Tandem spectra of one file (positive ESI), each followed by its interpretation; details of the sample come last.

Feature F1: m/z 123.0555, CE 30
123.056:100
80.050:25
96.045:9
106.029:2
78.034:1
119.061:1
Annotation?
[M+H]+ of C6H6N2O; probably Nicotinamide, NC(=O)c1cccnc1 or a near isomer. Likely class: Pyridines and derivatives. (p = 0.72). Retention 4.5 min.
Chance of each structure for C6H6N2O [M+H]+: Nicotinamide, NC(=O)c1cccnc1, p=0.45 | something else, p=0.55
Annotated peaks: 123.056 C6H7N2O+ (precursor) | 106.029 C6H4NO+ | 96.045 C5H6NO+ | 80.050 C5H6N+ | 78.034 C5H4N+

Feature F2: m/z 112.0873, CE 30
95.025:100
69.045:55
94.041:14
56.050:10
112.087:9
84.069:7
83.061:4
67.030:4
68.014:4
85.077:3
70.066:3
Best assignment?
Ion formula C5H10N3+; adduct and structure open. Retention 4.5 min.

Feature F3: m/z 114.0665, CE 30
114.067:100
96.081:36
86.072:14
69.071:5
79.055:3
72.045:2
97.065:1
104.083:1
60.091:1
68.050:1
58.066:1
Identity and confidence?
Ion formula C4H8N3O+; adduct and structure open. Retention 4.4 min.

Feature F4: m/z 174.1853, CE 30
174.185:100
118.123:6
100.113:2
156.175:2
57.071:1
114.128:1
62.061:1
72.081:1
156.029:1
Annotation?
Likely 2-(dibutylamino)ethanol, CCCCN(CCO)CCCC (C10H23NO, [M+H]+). (p = 0.81). Retention 4.4 min.
Chance of each structure for C10H23NO [M+H]+: 2-(dibutylamino)ethanol, CCCCN(CCO)CCCC, p=0.81 | something else, p=0.19
Annotated peaks: 174.185 C10H24NO+ (precursor) | 156.175 C10H22N+ | 118.123 C6H16NO+ (*N(CCO)CCCC) | 114.128 C7H16N+ | 100.113 C6H14N+ | 72.081 C4H10N+ | 62.061 C2H8NO+ | 57.071 C4H9+ (*CCCC)

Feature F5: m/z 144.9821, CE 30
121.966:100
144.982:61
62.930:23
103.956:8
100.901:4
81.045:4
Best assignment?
Reads as inorganic or metal-containing ion. (p = 0.80). Retention 4.5 min.

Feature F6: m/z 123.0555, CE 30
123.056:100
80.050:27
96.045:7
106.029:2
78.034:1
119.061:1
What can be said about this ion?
[M+H]+ of C6H6N2O; probably Nicotinamide, NC(=O)c1cccnc1 or a near isomer. (p = 0.72). Retention 4.4 min.
Chance of each structure for C6H6N2O [M+H]+: Nicotinamide, NC(=O)c1cccnc1, p=0.45 | something else, p=0.55
Annotated peaks: 123.056 C6H7N2O+ (precursor) | 106.029 C6H4NO+ | 96.045 C5H6NO+ | 80.050 C5H6N+ | 78.034 C5H4N+

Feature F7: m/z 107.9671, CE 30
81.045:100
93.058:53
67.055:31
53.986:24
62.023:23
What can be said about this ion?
Formula: undetermined. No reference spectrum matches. Retention 4.4 min.

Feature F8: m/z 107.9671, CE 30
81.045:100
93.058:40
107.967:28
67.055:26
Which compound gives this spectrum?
Best ion formula, uncertain: C2H3ClNS+. Possibly formed in the source. Retention 4.5 min.

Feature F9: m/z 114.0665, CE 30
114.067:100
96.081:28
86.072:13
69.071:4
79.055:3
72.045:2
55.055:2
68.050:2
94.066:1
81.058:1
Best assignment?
Ion formula C4H8N3O+; adduct and structure open. Retention 4.5 min.

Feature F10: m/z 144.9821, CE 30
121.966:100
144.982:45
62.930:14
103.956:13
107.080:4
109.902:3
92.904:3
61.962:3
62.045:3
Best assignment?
Reads as inorganic or metal-containing ion. (p = 0.80). Retention 4.3 min.

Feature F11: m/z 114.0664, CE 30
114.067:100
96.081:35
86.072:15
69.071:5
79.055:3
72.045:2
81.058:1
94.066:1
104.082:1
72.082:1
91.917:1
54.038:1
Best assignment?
Ion formula C4H8N3O+; adduct and structure open. Retention 4.3 min.

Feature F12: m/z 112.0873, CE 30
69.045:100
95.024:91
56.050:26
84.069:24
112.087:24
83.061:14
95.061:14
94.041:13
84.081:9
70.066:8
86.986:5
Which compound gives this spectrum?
[M+H]+ of C5H9N3; best candidate, uncertain: Histamine, NCCc1c[nH]cn1. (p = 0.65). Retention 4.4 min.
Chance of each structure for C5H9N3 [M+H]+: Histamine, NCCc1c[nH]cn1, p=0.65 | something else, p=0.35
Annotated peaks: 112.087 C5H10N3+ (precursor) | 95.061 C5H7N2+ | 83.061 C4H7N2+ | 70.066 C4H8N+ | 69.045 C3H5N2+ | 56.050 C3H6N+

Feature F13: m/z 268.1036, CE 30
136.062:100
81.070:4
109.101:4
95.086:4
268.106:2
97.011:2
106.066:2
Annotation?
[M+H]+ of C10H13N5O4; best candidate, uncertain: Adenosine, Nc1ncnc2c1ncn2C1OC(CO)C(O)C1O. (p = 0.67). Retention 4.4 min.
Chance of each structure for C10H13N5O4 [M+H]+: Adenosine, Nc1ncnc2c1ncn2C1OC(CO)C(O)C1O, p=0.67 | something else, p=0.33
Annotated peaks: 268.106 C10H14N5O4+ (precursor) | 136.062 C5H6N5+ | 81.070 C6H9+

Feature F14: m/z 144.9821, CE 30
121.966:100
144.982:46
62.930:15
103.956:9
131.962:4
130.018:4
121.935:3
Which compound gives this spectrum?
Reads as inorganic or metal-containing ion. (p = 0.80). Retention 4.4 min.

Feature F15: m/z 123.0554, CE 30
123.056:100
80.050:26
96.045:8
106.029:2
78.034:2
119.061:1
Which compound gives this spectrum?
[M+H]+ of C6H6N2O; probably Nicotinamide, NC(=O)c1cccnc1 or a near isomer. Likely class: Pyridines and derivatives. (p = 0.72). Retention 4.3 min.
Chance of each structure for C6H6N2O [M+H]+: Nicotinamide, NC(=O)c1cccnc1, p=0.45 | something else, p=0.55
Annotated peaks: 123.056 C6H7N2O+ (precursor) | 106.029 C6H4NO+ | 96.045 C5H6NO+ | 80.050 C5H6N+ | 78.034 C5H4N+

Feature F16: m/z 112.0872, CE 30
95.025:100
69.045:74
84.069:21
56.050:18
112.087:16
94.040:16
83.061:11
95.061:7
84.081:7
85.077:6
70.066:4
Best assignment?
Ion formula C5H10N3+; adduct and structure open. (p = 1.00). Retention 4.4 min.
Annotated peaks: 112.087 C5H10N3+ (precursor) | 95.061 C5H7N2+ | 85.077 C4H9N2+ | 83.061 C4H7N2+ | 70.066 C4H8N+ | 69.045 C3H5N2+ | 56.050 C3H6N+

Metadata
Organism: Mus musculus
Instrument: Thermo Q Exactive HF-X Orbitrap
Genotype: wild type
Material: Liver
Extract: acetonitrile/methanol/water 4/4/2
Treatment: fed (control)
Method: HILIC positive mode
Data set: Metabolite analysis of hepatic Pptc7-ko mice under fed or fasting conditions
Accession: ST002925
